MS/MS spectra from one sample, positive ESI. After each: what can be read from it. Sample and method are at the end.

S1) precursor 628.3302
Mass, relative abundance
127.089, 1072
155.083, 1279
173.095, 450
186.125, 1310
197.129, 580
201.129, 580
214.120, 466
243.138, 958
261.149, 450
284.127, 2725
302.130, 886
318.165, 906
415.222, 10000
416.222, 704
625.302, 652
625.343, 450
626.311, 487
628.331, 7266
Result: Ion C27H46N7O10+, likely [M+H]+ of C27H45N7O10; structure open. Confidence 0.84. RT 2.5 min.
Annotated peaks: 127.089 = C6H11N2O+; 155.083 = C7H11N2O2+; 186.125 = C8H16N3O2+; 197.129 = C10H17N2O2+; 201.129 = C14H17O+; 214.120 = C9H16N3O3+; 628.331 = C27H46N7O10+ precursor

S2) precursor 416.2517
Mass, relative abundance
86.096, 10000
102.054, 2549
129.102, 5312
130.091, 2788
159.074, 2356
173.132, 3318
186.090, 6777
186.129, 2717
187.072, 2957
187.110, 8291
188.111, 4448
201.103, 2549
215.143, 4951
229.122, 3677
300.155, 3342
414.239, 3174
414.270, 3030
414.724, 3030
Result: Small ions: 102.054 C4H8NO2+, 86.096 C5H12N+. Often a marker: 86.096 (leucine or isoleucine immonium); isomers are possible. RT 2.2 min.

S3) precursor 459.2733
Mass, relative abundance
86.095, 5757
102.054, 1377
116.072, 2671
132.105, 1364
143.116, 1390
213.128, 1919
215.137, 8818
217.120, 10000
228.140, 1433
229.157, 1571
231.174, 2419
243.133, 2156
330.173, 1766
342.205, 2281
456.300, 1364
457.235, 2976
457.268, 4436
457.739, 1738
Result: Small ions: 116.072 C5H10NO2+, 102.054 C4H8NO2+. RT 2.8 min.

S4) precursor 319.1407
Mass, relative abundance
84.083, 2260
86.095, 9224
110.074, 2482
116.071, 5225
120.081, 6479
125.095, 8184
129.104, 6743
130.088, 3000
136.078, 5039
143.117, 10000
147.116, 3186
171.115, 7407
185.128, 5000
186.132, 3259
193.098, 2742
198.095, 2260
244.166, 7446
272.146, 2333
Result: Small ions: 116.071 C5H10NO2+, 84.083 C5H10N+. Often a marker: 84.083 (lysine or pipecolate immonium); isomers are possible. RT 2.6 min.

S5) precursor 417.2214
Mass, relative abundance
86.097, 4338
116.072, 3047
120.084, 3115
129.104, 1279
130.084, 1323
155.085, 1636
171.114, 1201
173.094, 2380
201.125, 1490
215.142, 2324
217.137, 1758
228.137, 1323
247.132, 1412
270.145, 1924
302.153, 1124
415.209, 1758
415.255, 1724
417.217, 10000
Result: Small ions: 116.072 C5H10NO2+, 86.097 C5H12N+. Often a marker: 86.097 (leucine or isoleucine immonium); isomers are possible. RT 2.4 min.

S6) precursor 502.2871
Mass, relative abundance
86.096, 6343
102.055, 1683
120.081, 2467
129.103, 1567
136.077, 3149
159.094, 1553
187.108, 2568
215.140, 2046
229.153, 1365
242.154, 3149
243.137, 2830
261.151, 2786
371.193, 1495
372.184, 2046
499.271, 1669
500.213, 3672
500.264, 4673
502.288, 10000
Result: Tentative composition C22H40N5O8+. This scan alone may not settle the call. Confidence 0.72. RT 2.4 min.
Annotated peaks: 86.096 = C5H12N+; 102.055 = C4H8NO2+; 120.081 = C8H10N+; 129.103 = C6H13N2O+; 136.077 = C8H10NO+; 159.094 = C10H11N2+; 187.108 = C8H15N2O3+; 215.140 = C10H19N2O3+; 242.154 = C16H20NO+; 243.137 = C11H19N2O4+; 261.151 = C16H21O3+; 371.193 = C16H27N4O6+; 502.288 = C22H40N5O8+ precursor

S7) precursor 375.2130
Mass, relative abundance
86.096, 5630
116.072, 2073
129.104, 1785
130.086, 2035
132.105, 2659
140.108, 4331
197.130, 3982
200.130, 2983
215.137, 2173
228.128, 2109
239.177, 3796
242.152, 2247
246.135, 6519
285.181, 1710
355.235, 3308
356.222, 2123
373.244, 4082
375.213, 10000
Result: Tentative composition C17H31N2O7+. This scan alone may not settle the call. Confidence 0.82. RT 2.5 min.
Annotated peaks: 86.096 = C5H12N+; 116.072 = C5H10NO2+; 129.104 = C6H13N2O+; 130.086 = C6H12NO2+; 140.108 = C8H14NO+; 197.130 = C10H17N2O2+; 200.130 = C10H18NO3+; 239.177 = C13H23N2O2+; 246.135 = C11H20NO5+; 285.181 = C14H25N2O4+; 375.213 = C17H31N2O7+ precursor

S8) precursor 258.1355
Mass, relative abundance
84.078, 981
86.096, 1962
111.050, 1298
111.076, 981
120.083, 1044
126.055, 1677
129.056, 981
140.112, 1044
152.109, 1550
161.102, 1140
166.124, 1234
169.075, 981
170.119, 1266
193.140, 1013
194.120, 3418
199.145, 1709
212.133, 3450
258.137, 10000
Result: Tentative composition C12H20NO5+. This scan alone may not settle the call. RT 2.8 min.

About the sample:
Species: Mus musculus
Mass spectrometer: maXis
Preparation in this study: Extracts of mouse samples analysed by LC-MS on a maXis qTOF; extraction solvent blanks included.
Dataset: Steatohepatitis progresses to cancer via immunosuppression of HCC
Tags: HCC, NAFLD, NASH
